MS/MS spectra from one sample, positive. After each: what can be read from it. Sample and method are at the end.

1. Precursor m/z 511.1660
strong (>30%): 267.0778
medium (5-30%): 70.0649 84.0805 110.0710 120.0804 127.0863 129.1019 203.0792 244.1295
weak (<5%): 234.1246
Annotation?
Tentatively Cyclo(L-Pro-OMet), C[S+]([O-])CCC1NC(=O)C2CCCN2C1=O or a related isomer (C10H16N2O3S, [2M+Na]+). Class: Carboxylic acids and derivatives. This ion alone may not settle the call. RT = 1.7 min.
Annotated peaks: 70.0649 C4H8N+ | 84.0805 C5H10N+ | 110.0710 C5H8N3+ | 120.0804 C8H10N+ | 127.0863 C6H11N2O+ | 129.1019 C6H13N2O+ | 203.0792 C9H12N2NaO2+ | 244.1295 C10H18N3O4+

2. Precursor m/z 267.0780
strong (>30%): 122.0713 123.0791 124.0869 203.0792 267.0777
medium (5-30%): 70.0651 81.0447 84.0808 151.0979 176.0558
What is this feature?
Tentatively Cyclo(L-Pro-OMet), C[S+]([O-])CCC1NC(=O)C2CCCN2C1=O or a related isomer (C10H16N2O3S, [M+Na]+). Class: Carboxylic acids and derivatives. This ion alone may not settle the call. RT = 1.7 min.
Annotated peaks: 70.0651 C4H8N+ | 81.0447 C4H5N2+ | 84.0808 C5H10N+ | 123.0791 C6H12NaO+ | 176.0558 C7H9N2NaO2+• | 203.0792 C9H12N2NaO2+ (loss of CH4OS) | 267.0777 precursor

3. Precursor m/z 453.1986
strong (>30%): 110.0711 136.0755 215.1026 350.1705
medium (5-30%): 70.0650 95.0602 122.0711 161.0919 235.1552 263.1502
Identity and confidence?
Ion C20H29N4O8+, likely [M+H]+ of C20H28N4O8; structure open. A better scan would help confirm this. RT = 1.8 min.
Annotated peaks: 70.0650 C4H8N+ | 95.0602 C5H7N2+ | 110.0711 C5H8N3+ | 122.0711 C6H8N3+ | 136.0755 C8H10NO+ | 161.0919 C6H13N2O3+ | 215.1026 C9H15N2O4+ | 235.1552 C12H19N4O+ | 263.1502 C13H19N4O2+ | 350.1705 C17H24N3O5+

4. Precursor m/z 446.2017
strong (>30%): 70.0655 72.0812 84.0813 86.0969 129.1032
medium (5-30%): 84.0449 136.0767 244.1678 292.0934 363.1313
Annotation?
Fragments with one fitting formula: 86.0969 C5H12N+, 84.0813 C5H10N+, 84.0449 C4H6NO+, 72.0812 C4H10N+, 70.0655 C4H8N+. Often a marker: 86.0969 (leucine or isoleucine immonium), 84.0813 (lysine or pipecolate immonium), 84.0449 (glutamate or glutamine fragment); isomers are possible. RT = 1.8 min

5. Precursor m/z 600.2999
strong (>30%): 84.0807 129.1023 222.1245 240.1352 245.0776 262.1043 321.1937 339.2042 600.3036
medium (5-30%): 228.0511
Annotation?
Fragments with one fitting formula: 129.1023 C6H13N2O+, 84.0807 C5H10N+. Often a marker: 84.0807 (lysine or pipecolate immonium); isomers are possible. RT = 1.7 min

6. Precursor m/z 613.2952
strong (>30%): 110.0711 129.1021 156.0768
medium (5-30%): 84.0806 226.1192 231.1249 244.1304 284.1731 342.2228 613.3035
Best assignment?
Ion C25H41N8O10+, likely [M+H]+ of C25H40N8O10; structure open. A better scan would help confirm this. RT = 1.7 min.
Annotated peaks: 84.0806 C5H10N+ | 110.0711 C5H8N3+ | 129.1021 C6H13N2O+ | 156.0768 C6H10N3O2+ | 226.1192 C10H16N3O3+ | 231.1249 C12H15N4O+ | 244.1304 C11H14N7+ | 284.1731 C14H24N2O4+• | 342.2228 C13H32N3O7+

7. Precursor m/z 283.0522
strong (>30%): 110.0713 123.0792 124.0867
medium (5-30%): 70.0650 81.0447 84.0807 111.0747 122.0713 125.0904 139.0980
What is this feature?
Composition C10H16KN2O3S+; not identified further. This ion alone may not settle the call. RT = 1.7 min

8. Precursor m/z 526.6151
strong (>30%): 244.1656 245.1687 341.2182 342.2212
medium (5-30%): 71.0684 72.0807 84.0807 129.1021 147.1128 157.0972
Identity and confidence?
Fragments with one fitting formula: 157.0972 C7H13N2O2+, 147.1128 C6H15N2O2+, 129.1021 C6H13N2O+, 84.0807 C5H10N+, 72.0807 C4H10N+. RT = 1.7 min

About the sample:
Species: Escherichia coli
Mass spectrometer: Orbitrap ID-X
Run details: medium: M20; extract: XAD resin; method: Orbitrap ID-X LC-MS/MS
Dataset: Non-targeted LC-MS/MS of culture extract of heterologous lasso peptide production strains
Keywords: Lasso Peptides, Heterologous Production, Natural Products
